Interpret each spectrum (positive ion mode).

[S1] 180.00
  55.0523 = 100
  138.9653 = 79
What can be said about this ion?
Likely inorganic or metal-containing ion. A better scan would help confirm this. Retention 10.3 min.

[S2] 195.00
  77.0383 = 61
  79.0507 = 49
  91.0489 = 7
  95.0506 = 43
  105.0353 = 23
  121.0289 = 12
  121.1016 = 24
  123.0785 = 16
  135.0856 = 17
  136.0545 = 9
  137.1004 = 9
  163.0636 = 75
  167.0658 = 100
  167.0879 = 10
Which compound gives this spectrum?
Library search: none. Formula: undetermined. Retention 10.4 min.

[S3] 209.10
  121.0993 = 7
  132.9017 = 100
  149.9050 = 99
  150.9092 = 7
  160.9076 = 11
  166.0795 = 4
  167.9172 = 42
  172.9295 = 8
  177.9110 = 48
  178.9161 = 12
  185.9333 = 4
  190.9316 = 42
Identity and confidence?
Likely inorganic or metal-containing ion. Retention 10.4 min.

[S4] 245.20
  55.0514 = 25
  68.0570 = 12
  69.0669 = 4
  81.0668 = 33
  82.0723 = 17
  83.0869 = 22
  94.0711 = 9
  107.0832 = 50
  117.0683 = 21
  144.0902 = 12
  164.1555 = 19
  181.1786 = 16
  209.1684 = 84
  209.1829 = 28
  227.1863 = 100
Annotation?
Likely inorganic or metal-containing ion. A better scan would help confirm this. Retention 10.4 min.

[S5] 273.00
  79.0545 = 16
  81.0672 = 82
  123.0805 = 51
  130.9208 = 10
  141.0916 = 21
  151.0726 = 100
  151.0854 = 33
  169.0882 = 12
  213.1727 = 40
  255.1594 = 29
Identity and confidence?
Likely inorganic or metal-containing ion. A better scan would help confirm this. Retention 10.4 min.

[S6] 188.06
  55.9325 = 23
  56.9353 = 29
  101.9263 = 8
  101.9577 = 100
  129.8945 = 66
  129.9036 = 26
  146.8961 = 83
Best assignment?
Likely inorganic or metal-containing ion. Retention 10.4 min.

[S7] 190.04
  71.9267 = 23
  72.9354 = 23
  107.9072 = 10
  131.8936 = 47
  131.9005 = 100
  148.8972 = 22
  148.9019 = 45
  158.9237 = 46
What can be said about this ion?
Likely inorganic or metal-containing ion. A better scan would help confirm this. Retention 10.4 min.

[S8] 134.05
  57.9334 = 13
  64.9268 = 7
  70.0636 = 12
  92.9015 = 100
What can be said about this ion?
Likely inorganic or metal-containing ion. A better scan would help confirm this. Retention 10.4 min.

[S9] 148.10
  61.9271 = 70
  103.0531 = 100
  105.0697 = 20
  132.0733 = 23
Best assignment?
Likely inorganic or metal-containing ion. A better scan would help confirm this. Retention 10.4 min.

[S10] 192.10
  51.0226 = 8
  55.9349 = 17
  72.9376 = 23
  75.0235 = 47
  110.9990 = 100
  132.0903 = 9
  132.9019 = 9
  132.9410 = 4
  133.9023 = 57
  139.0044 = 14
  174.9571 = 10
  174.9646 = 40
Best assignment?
Likely inorganic or metal-containing ion. A better scan would help confirm this. Retention 10.4 min.

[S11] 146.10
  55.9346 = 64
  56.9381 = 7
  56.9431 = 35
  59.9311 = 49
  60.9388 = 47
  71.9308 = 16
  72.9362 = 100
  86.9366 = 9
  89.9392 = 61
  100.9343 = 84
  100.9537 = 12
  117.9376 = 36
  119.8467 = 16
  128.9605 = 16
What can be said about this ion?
Likely inorganic or metal-containing ion. Retention 10.4 min.

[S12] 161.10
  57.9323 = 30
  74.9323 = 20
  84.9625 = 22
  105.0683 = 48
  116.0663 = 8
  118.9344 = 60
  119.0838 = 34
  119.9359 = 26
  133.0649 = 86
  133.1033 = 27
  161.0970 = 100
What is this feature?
Likely inorganic or metal-containing ion. A better scan would help confirm this. The spectrum may be mixed. Retention 10.4 min.

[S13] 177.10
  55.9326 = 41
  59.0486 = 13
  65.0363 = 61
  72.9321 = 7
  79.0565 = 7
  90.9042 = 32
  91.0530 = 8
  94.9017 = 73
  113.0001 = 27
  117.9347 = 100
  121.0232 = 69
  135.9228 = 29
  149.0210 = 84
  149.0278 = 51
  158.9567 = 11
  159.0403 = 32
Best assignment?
Likely inorganic or metal-containing ion. A better scan would help confirm this. Retention 10.4 min.

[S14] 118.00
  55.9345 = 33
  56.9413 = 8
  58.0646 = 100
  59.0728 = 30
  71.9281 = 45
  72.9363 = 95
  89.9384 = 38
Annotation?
Likely inorganic or metal-containing ion. Retention 10.4 min.

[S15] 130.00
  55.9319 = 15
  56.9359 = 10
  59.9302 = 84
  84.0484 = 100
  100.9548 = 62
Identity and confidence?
Likely inorganic or metal-containing ion. A better scan would help confirm this. Retention 10.4 min.

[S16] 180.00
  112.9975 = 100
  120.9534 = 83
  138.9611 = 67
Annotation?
Likely inorganic or metal-containing ion. A better scan would help confirm this. Retention 10.4 min.

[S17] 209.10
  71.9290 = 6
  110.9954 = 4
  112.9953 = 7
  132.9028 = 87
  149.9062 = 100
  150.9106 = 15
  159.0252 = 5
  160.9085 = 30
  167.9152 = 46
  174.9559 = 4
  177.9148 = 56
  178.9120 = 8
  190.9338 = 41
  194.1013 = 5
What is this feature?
Likely inorganic or metal-containing ion. Retention 10.4 min.

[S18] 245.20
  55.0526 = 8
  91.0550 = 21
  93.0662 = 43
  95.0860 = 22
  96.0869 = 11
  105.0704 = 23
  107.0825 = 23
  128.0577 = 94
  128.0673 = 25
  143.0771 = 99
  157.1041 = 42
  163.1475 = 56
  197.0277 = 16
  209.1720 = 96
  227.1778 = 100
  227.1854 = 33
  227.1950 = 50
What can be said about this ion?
Likely inorganic or metal-containing ion. A better scan would help confirm this. Retention 10.4 min.

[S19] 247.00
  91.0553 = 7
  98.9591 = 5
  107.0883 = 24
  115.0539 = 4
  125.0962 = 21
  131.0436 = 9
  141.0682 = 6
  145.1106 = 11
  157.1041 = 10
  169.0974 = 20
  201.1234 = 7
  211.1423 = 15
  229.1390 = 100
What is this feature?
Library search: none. Formula: undetermined. Retention 10.4 min.

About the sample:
Sample origin: Mus musculus
Mass spectrometer: ABI Sciex 5600 TripleTOF
Genotype: Ahr knockout (Ahr-/-)
Material: serum
Treatment: none (chow diet)
Sample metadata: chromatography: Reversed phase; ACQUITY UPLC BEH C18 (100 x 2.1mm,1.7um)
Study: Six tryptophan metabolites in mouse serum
